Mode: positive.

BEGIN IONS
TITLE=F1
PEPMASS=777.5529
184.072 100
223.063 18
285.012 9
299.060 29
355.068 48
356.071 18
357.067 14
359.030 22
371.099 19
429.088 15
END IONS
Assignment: Reads as siloxane background ion. Estimated probability 0.95. Eluted at 629 s.

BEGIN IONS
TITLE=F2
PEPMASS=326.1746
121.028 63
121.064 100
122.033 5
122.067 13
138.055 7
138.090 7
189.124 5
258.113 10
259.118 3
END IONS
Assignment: Best ion formula, uncertain: C20H24NO3+. Estimated probability 0.66. Eluted at 428 s.
Fragment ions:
m/z 258.113 C15H16NO3+ (C5H8 lost)
m/z 189.124 C13H17O+
m/z 138.090 C8H12NO+
m/z 138.055 C7H8NO2+
m/z 121.064 C8H9O+
m/z 121.028 C7H5O2+

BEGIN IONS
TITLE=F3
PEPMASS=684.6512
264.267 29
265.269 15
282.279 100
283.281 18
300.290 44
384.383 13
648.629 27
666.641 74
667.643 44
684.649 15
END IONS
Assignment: Ion C42H86NO5+, likely [M+H]+ of C42H85NO5; structure open. Likely class: Sphingolipids. Estimated probability 0.97. Eluted at 692 s.
Fragment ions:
m/z 684.649 C42H86NO5+ precursor
m/z 666.641 C42H84NO4+ (H2O lost)
m/z 648.629 C42H82NO3+ (2 H2O lost)
m/z 384.383 C24H50NO2+
m/z 300.290 C18H38NO2+
m/z 282.279 C18H36NO+
m/z 264.267 C18H34N+

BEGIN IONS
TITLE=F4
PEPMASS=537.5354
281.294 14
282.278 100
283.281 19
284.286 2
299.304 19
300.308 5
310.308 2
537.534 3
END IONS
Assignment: Tentatively N-[2-(hexadecanoylamino)ethyl]hexadecanamide, CCCCCCCCCCCCCCCC(=O)NCCNC(=O)CCCCCCCCCCCCCCC or a related isomer (C34H68N2O2, [M+H]+). Likely class: Fatty Acyls. Estimated probability 0.68. Eluted at 720 s.
Structure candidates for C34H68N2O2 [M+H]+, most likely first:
N-[2-(hexadecanoylamino)ethyl]hexadecanamide, CCCCCCCCCCCCCCCC(=O)NCCNC(=O)CCCCCCCCCCCCCCC: 68%
something else: 32%
Fragment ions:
m/z 537.534 C34H69N2O2+ precursor
m/z 299.304 C18H39N2O+
m/z 282.278 C18H36NO+
m/z 281.294 C18H37N2+

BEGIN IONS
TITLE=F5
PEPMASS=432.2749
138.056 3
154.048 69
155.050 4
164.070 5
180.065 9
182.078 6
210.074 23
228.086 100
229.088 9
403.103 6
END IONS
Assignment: Tentative formulas, best first: C25H38NO5+ (87% of fragment height); C22H42NO5S+ (87% of fragment height). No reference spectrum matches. Eluted at 350 s.

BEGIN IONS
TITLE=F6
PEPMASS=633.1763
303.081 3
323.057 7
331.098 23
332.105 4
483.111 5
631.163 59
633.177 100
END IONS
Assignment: Tentative formulas, best first: C30H33O15+ (100% of fragment height); C28H34NaO15+ (100% of fragment height); C25H33N2O17+ (100% of fragment height). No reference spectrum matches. Eluted at 441 s.

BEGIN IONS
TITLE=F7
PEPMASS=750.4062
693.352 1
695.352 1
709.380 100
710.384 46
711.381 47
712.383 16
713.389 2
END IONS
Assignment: Tentative formulas, best first: C39H60NO13+ (100% of fragment height). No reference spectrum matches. Eluted at 784 s.

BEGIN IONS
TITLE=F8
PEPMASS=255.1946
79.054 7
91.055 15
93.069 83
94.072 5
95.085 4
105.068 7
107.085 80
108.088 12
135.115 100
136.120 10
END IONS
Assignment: Ion C15H27O3+, likely [M+H]+ of C15H26O3; structure open. Estimated probability 0.83. Eluted at 404 s.
Fragment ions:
m/z 135.115 C10H15+
m/z 107.085 C8H11+
m/z 105.068 C8H9+
m/z 93.069 C7H9+
m/z 91.055 C7H7+
m/z 79.054 C6H7+

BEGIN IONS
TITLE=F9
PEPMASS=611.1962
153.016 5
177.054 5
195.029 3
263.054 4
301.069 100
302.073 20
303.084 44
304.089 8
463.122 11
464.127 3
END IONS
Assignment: Likely Hesperidin, COc1ccc(C2CC(=O)c3c(O)cc(OC4OC(COC5OC(C)C(O)C(O)C5O)C(O)C(O)C4O)cc3O2)cc1O or a close isomer (C28H34O15, [M+H]+). Likely class: Flavonoids. Estimated probability 0.88. Eluted at 376 s.
Structure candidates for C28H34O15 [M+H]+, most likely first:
Hesperidin, COc1ccc(C2CC(=O)c3c(O)cc(OC4OC(COC5OC(C)C(O)C(O)C5O)C(O)C(O)C4O)cc3O2)cc1O: 21%
Neohesperidin, COc1ccc(C2CC(=O)c3c(O)cc(OC4OC(CO)C(O)C(O)C4OC4OC(C)C(O)C(O)C4O)cc3O2)cc1O: 11%
something else: 68%
Fragment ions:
m/z 463.122 C22H23O11+
m/z 303.084 C16H15O6+
m/z 301.069 C16H13O6+
m/z 177.054 C10H9O3+
m/z 153.016 C7H5O4+

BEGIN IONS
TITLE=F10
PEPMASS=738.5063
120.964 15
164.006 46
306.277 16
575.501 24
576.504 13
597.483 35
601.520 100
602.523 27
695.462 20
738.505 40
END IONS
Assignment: Best ion formula, uncertain: C39H74NNaO8P+. Likely class: Glycerophospholipids. Estimated probability 0.86. Eluted at 583 s.
Fragment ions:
m/z 738.505 C39H74NNaO8P+ precursor
m/z 695.462 C37H69NaO8P+ (C2H5N lost)
m/z 164.006 C2H8NNaO4P+

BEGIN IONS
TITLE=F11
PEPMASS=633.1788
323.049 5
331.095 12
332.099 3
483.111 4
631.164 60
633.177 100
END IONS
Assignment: Best ion formula, uncertain: C28H34NaO15+. Eluted at 474 s.

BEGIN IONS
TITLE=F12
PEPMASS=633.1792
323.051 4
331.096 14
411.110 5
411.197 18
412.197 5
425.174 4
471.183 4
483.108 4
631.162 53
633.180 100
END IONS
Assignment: Best ion formula, uncertain: C28H34NaO15+. Eluted at 369 s.

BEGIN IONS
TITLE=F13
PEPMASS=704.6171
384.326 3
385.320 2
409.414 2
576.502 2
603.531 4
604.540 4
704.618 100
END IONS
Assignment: A weak lead: Cer 42:1;O4, C42H83NO5, [M+Na]+. Another ion of the same compound would help confirm this. Estimated probability 0.67. Eluted at 604 s.
Fragment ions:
m/z 704.618 C42H83NNaO5+ precursor
m/z 384.326 C26H42NO+

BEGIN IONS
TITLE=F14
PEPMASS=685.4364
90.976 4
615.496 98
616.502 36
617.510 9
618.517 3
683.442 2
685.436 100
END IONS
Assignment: Best ion formula, uncertain: C42H63NaO4P+. Another ion of the same compound would help confirm this. Some main peaks are unassigned, so the spectrum may be mixed. Eluted at 725 s.

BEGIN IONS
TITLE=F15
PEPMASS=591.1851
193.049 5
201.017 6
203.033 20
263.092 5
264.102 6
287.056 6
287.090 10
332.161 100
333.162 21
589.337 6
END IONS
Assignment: Tentative formulas, best first: C20H35N2O18+ (95% of fragment height). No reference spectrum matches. Eluted at 397 s.

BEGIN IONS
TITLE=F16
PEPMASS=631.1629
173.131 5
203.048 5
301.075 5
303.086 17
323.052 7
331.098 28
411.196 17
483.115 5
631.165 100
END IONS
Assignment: Likely Diosmin, COc1ccc(-c2cc(=O)c3c(O)cc(OC4OC(COC5OC(C)C(O)C(O)C5O)C(O)C(O)C4O)cc3o2)cc1O or a close isomer (C28H32O15, [M+Na]+). Likely class: Flavonoids. Estimated probability 0.83. Eluted at 368 s.
Fragment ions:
m/z 631.165 C28H32NaO15+ precursor
m/z 483.115 C21H23O13+
m/z 303.086 C16H15O6+
m/z 301.075 C9H17O11+
m/z 173.131 C13H17+

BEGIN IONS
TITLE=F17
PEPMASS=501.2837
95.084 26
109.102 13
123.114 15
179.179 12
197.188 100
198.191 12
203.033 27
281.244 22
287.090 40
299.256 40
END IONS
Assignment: Low-mass fragments fit 109.102 C8H13+. No confident formula. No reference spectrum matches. Eluted at 535 s.

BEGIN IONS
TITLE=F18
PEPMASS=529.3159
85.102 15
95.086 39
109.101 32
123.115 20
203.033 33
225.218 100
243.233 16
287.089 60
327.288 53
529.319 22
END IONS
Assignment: Low-mass fragments fit 109.101 C8H13+, 95.086 C7H11+, 85.102 C6H13+. No confident formula. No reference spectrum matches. Eluted at 569 s.

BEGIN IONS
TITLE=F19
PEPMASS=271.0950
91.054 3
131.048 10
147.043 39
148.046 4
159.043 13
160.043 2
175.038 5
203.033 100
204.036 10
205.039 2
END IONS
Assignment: Tentatively Imperatorin, CC(C)=CCOc1c2occc2cc2ccc(=O)oc12 (C16H14O4, [M+H]+). Likely class: Coumarins and derivatives. Estimated probability 0.61. Eluted at 397 s.
Structure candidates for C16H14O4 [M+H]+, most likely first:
Imperatorin, CC(C)=CCOc1c2occc2cc2ccc(=O)oc12: 61%
isoimperatorin, CC(C)=CCOc1c2ccoc2cc2oc(=O)ccc12: 9%
9-(2-methylbut-3-en-2-yloxy)furo[3,2-g]chromen-7-one, C=CC(C)(C)Oc1c2occc2cc2ccc(=O)oc12: 9%
something else: 21%
Fragment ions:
m/z 203.033 C11H7O4+ (C5H8 lost)
m/z 175.038 C10H7O3+ (C6H8O lost)
m/z 159.043 C10H7O2+
m/z 147.043 C9H7O2+
m/z 131.048 C9H7O+

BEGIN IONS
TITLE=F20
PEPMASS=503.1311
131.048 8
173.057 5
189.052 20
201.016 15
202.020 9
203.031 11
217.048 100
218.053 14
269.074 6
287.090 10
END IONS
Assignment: Best ion formula, uncertain: C28H23O9+. Estimated probability 0.64. Eluted at 436 s.
Structure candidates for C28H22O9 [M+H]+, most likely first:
COc1c2c(cc3occc13)OC1(C=C2)OC(COc2c3ccoc3cc3oc(=O)ccc23)C(C)(C)O1 (in silico): 8%
COc1c2c(cc3ccoc13)C=CC1(O2)OC(COc2c3ccoc3cc3oc(=O)ccc23)C(C)(C)O1 (in silico): 4%
something else: 88%
Fragment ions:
m/z 287.090 C16H15O5+
m/z 217.048 C12H9O4+
m/z 203.031 C11H7O4+
m/z 189.052 C11H9O3+
m/z 173.057 C11H9O2+
m/z 131.048 C9H7O+

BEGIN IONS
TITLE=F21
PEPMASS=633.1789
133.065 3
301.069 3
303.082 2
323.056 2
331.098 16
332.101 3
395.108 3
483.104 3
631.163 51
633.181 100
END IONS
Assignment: Composition C28H34NaO15+; not identified further. Eluted at 333 s.

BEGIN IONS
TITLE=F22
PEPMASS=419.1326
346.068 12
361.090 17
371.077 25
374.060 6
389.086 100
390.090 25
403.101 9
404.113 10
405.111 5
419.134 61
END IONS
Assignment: Tentatively 7-Hydroxy-3,3',4',5,6,8-hexamethoxyflavone, COc1ccc(-c2oc3c(OC)c(O)c(OC)c(OC)c3c(=O)c2OC)cc1OC or a related isomer (C21H22O9, [M+H]+). Likely class: Flavonoids. Estimated probability 0.53. Eluted at 389 s.
Structure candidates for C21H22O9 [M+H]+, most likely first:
COc1ccc(-c2oc3c(OC)c(OC)c(OC)c(O)c3c(=O)c2OC)cc1OC: 30%
Natsudaidain, COc1ccc(-c2oc3c(OC)c(OC)c(OC)c(OC)c3c(=O)c2O)cc1OC: 7%
7-Hydroxy-3,3',4',5,6,8-hexamethoxyflavone, COc1ccc(-c2oc3c(OC)c(O)c(OC)c(OC)c3c(=O)c2OC)cc1OC: 5%
Gardenin A, COc1cc(-c2cc(=O)c3c(O)c(OC)c(OC)c(OC)c3o2)cc(OC)c1OC: 3%
something else: 55%
Fragment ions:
m/z 419.134 C21H23O9+ precursor
m/z 405.111 C20H21O9+ (CH2 lost)
m/z 403.101 C20H19O9+ (CH4 lost)
m/z 389.086 C19H17O9+ (C2H6 lost)
m/z 371.077 C19H15O8+ (C2H8O lost)
m/z 361.090 C18H17O8+ (C3H6O lost)

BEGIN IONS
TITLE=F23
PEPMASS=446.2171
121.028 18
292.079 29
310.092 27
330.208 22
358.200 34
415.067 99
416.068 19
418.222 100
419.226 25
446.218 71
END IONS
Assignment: Precursor loses CO to 418.222. No confident formula. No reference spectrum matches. Eluted at 342 s.

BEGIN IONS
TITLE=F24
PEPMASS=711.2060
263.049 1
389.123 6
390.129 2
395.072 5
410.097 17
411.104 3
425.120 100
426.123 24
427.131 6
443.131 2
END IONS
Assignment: Tentative formulas, best first: C32H39O18+ (100% of fragment height); C30H40NaO18+ (100% of fragment height). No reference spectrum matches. Eluted at 340 s.

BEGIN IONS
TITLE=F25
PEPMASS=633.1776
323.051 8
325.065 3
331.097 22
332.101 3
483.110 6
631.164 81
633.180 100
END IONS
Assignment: Composition C28H34NaO15+; not identified further. Eluted at 506 s.

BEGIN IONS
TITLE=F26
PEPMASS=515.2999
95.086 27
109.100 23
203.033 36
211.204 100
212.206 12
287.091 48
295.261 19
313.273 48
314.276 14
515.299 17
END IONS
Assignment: Low-mass fragments fit 95.086 C7H11+. No confident formula. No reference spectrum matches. Eluted at 552 s.

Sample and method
Source given for the study: food metagenome
Acquired on: maXis
Run details: material: meyer lemon peel only; Organic, USA; washed; (Jimbos); method: dilution 1x
Title: GFOP - subsets - Qemistree
